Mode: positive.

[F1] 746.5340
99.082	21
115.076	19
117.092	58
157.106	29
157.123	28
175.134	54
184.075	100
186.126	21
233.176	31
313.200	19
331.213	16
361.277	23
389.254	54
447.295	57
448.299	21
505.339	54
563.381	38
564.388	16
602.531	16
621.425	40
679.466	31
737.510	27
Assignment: No formula scored well. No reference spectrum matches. tR 9.4 min.

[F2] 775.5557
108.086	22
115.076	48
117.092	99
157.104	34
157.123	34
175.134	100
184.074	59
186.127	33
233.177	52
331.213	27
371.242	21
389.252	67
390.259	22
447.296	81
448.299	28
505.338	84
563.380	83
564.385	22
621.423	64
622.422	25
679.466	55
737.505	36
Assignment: No formula scored well. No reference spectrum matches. tR 9.6 min.

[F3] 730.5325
87.044	19	C4H7O2+
99.081	12	C6H11O+
108.087	30
115.076	24	C6H11O2+
117.091	42	C6H13O2+
137.109	14
157.123	21	C9H17O2+
166.133	7
175.136	38
184.074	100	C5H15NO4P+
186.127	10	C13H16N+
195.149	11
233.176	19	C12H25O4+
337.275	8	C21H37O3+
339.290	9	C21H39O3+
389.248	9
447.294	11
505.341	16
563.375	13	C29H56O8P+
621.422	8
679.467	15
726.839	9
Assignment: A weak lead: PC 32:2, C40H76NO8P, [M+H]+. A better scan would help confirm this. tR 10.0 min.

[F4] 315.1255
105.035	42	C7H5O+
149.061	100	C9H9O2+
150.064	10
313.334	4
Assignment: [M+H]+ of C18H18O5; probably Diethylene glycol dibenzoate, O=C(OCCOCCOC(=O)c1ccccc1)c1ccccc1 or a near isomer. tR 9.1 min.
Structure candidates for C18H18O5 [M+H]+, most likely first: Diethylene glycol dibenzoate, O=C(OCCOCCOC(=O)c1ccccc1)c1ccccc1 45%; none of these 55%

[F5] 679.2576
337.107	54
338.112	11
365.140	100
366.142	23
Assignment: Candidate ion formulas, none certain: C33H43O15+, score 0.33; C31H44NaO15+, score 0.10. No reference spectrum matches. tR 9.2 min.

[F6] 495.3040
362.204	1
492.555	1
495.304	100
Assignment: Composition C29H45NaO3P+; not identified further. Another ion of the same compound would help confirm this. tR 9.3 min.

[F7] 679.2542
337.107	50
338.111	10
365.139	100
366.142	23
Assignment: Candidate ion formulas, none certain: C33H43O15+, score 0.09. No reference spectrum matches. tR 9.8 min.

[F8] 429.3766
93.071	5	C7H9+
95.087	8	C7H11+
107.087	4	C8H11+
109.102	7	C8H13+
123.116	6	C9H15+
133.102	5	C10H13+
135.118	6	C10H15+
137.133	4	C10H17+
145.103	6	C11H13+
147.118	7	C11H15+
149.133	5	C11H17+
159.119	10	C12H15+
161.097	4	C11H13O+
161.136	6
163.148	4	C12H19+
175.113	16	C12H15O+
213.167	5	C16H21+
215.146	4	C15H19O+
393.356	9	C29H45+ loss of 2 H2O
411.363	22	C29H47O+ loss of H2O
412.369	9
429.377	100	precursor
Assignment: [M+H]+ of C29H48O2; a weak lead is CCC(CCC(C)C1CCC2C3C(=O)C=C4CC(O)CCC4(C)C3CCC12C)C(C)C or something close to it. Class: Steroids and steroid derivatives. tR 9.4 min.
Structure candidates for C29H48O2 [M+H]+, most likely first: CCC(CCC(C)C1CCC2C3C(=O)C=C4CC(O)CCC4(C)C3CCC12C)C(C)C 35%; CCC(CCC(C)C1CCC2C3C(C=O)=C4CC(O)CCC4(C)C3CCC12C)C(C)C 7%; Stigmastane-3,6-dione, CCC(CCC(C)C1CCC2C3CC(=O)C4CC(=O)CCC4(C)C3CCC12C)C(C)C 5%; none of these 53%

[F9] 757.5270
117.092	4	C6H13O2+
157.105	2
175.134	3	C9H19O3+
184.075	43
185.079	2
186.125	3	C11H17NNa+
233.176	2
313.201	2
331.212	2
389.253	4
447.296	4
448.303	1
505.339	5
563.381	3
564.381	1
621.424	4
679.466	3
737.507	2
757.526	100	precursor
Assignment: Tentative composition C42H75N2NaO6P+. Another ion of the same compound would help confirm this. tR 9.4 min.

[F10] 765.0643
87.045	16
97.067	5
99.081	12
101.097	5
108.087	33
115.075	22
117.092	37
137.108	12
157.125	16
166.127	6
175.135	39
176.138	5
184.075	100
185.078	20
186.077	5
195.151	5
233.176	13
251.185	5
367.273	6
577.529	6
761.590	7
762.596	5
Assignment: Fragments with one fitting formula: 157.125 C9H17O2+, 87.045 C4H7O2+. No formula scored well. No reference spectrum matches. tR 9.6 min.

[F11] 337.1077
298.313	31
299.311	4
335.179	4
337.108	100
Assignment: Tentative composition C18H18NaO5+. A better scan would help confirm this. tR 9.1 min.

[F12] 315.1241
105.034	43	C7H5O+
149.060	100	C9H9O2+
150.065	12
Assignment: [M+H]+ of C18H18O5; probably Diethylene glycol dibenzoate, O=C(OCCOCCOC(=O)c1ccccc1)c1ccccc1 or a near isomer. tR 9.9 min.
Structure candidates for C18H18O5 [M+H]+, most likely first: Diethylene glycol dibenzoate, O=C(OCCOCCOC(=O)c1ccccc1)c1ccccc1 45%; none of these 55%

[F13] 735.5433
87.045	36	C4H7O2+
97.066	7	C6H9O+
99.082	32	C6H11O+
101.097	8	C6H13O+
108.087	90
115.076	63	C6H11O2+
117.092	100	C6H13O2+
118.095	8
137.107	35	C8H13N2+
157.124	37	C9H17O2+
159.137	12	C9H19O2+
166.130	18
175.133	97	C9H19O3+
176.138	7
184.075	50
233.176	29
234.180	8
291.219	14
309.233	10
337.113	8
367.269	9	C17H40N2O4P+
425.315	9
Assignment: Tentative composition C42H76N2O6P+. A better scan would help confirm this. tR 9.5 min.

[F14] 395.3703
81.071	21	C6H9+
95.086	20	C7H11+
105.071	24	C8H9+
107.087	25	C8H11+
109.101	19	C8H13+
117.071	17	C9H9+
119.086	13	C9H11+
123.118	13	C9H15+
131.087	25	C10H11+
133.102	44	C10H13+
143.087	16	C11H11+
145.102	100	C11H13+
147.118	48	C11H15+
157.103	21	C12H13+
159.119	90	C12H15+
160.122	12
161.133	19	C12H17+
173.134	22	C13H17+
185.134	13	C14H17+
199.150	19	C15H19+
213.165	14	C16H21+
395.370	67	precursor
Assignment: C29H47+; most likely C29H50O2 as [M+H-2H2O]+. No structure assigned. Class: Steroids and steroid derivatives. tR 9.3 min.

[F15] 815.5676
115.076	2	C6H11O2+
117.092	5	C6H13O2+
157.105	2
157.122	2	C9H17O2+
175.134	4	C9H19O3+
186.126	3
215.146	2	C15H19O+
233.178	3	C12H25O4+
331.213	2
389.252	5
447.297	6
505.339	5	C28H51NaO4P+
506.343	2
563.381	6	C31H57NaO5P+
564.385	2
621.421	4
622.427	2
679.465	4
680.466	2
737.507	4	C40H75NaO8P+ loss of C6H6
795.545	2
815.568	100	precursor
Assignment: Tentative composition C46H81NaO8P+. Another ion of the same compound would help confirm this. tR 9.8 min.

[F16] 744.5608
99.081	20	C6H11O+
115.076	71	C6H11O2+
117.092	53	C6H13O2+
157.104	23
157.123	31	C9H17O2+
175.134	67	C9H19O3+
184.075	100
233.177	29	C12H25O4+
313.199	23
331.212	30
389.253	56
445.279	23
447.296	70
448.299	19
505.339	62
563.380	48	C29H56O8P+
601.526	54	C39H69O4+
602.529	23
621.424	36
679.467	46
737.508	31
742.504	24
Assignment: C41H79NO8P+; most likely C41H78NO8P as [M+H]+. No structure assigned. Class: Glycerophospholipids. A better scan would help confirm this. tR 9.5 min.

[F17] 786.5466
117.092	4	C6H13O2+
157.105	2
157.122	1
175.135	3	C9H19O3+
184.075	40
185.078	2
186.127	3
215.147	2
233.178	2
331.211	2
389.253	4
447.296	5
448.301	1
505.338	5
506.344	1
563.381	5
621.422	4
622.425	1
679.467	3
680.468	1
737.507	2
786.547	100	precursor
Assignment: Tentative composition C44H78NNaO7P+. Another ion of the same compound would help confirm this. tR 9.6 min.

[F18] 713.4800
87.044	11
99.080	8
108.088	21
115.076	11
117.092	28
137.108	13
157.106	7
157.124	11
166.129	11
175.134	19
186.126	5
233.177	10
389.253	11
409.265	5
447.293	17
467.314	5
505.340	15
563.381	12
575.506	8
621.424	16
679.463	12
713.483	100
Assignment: Fragments with one fitting formula: 87.044 C4H7O2+. No formula scored well. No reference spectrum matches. tR 9.4 min.

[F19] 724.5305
95.086	6	C7H11+
117.092	7	C6H13O2+
119.087	7	C9H11+
133.103	6	C10H13+
175.134	9	C9H19O3+
203.181	9	C15H23+
266.285	10	C18H36N+
279.270	16	C19H35O+
361.276	100	C23H37O3+
362.281	28
364.264	22
409.272	9	C20H42O6P+
438.293	13
447.293	8	C23H44O6P+
467.311	8	C23H48O7P+
496.337	11	C24H51NO7P+
505.339	9
525.356	7
563.378	10
583.513	12	C39H67O3+
621.423	7
679.464	11
Assignment: A weak lead: PE O-36:5, C41H74NO7P, [M+H]+. tR 9.4 min.

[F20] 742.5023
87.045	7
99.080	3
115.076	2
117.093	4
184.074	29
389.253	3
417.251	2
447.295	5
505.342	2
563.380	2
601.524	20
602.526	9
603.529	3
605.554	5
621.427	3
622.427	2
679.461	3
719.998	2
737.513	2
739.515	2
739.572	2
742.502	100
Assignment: Fragments with one fitting formula: 87.045 C4H7O2+. Candidate ion formulas, none certain: C40H73NO9P+, score 0.21. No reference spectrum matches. tR 9.6 min.

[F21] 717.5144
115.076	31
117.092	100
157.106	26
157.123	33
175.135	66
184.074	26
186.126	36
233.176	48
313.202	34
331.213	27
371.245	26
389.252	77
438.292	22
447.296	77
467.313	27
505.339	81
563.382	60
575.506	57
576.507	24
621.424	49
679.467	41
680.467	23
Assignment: No formula scored well. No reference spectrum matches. tR 9.2 min.

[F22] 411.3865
81.073	6
95.089	6
109.102	100	C8H13+
110.107	11
133.102	6	C10H13+
135.118	6	C10H15+
145.098	5
147.117	8	C11H15+
173.135	10	C13H17+
187.147	6	C14H19+
199.151	13
395.372	9
Assignment: C26H51O3+; most likely C26H50O3 as [M+H]+. No structure assigned. A better scan would help confirm this. tR 9.3 min.

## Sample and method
Species: Homo sapiens
Mass spectrometer: maXis
Preparation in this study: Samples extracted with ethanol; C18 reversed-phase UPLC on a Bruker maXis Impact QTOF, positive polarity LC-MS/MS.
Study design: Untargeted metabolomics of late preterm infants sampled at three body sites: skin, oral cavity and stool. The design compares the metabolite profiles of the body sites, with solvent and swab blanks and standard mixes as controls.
This injection: clinical group: healthy late preterm infant; method: C18 RP-UPLC maXis Impact positive mode; material: oral cavity swab
MassIVE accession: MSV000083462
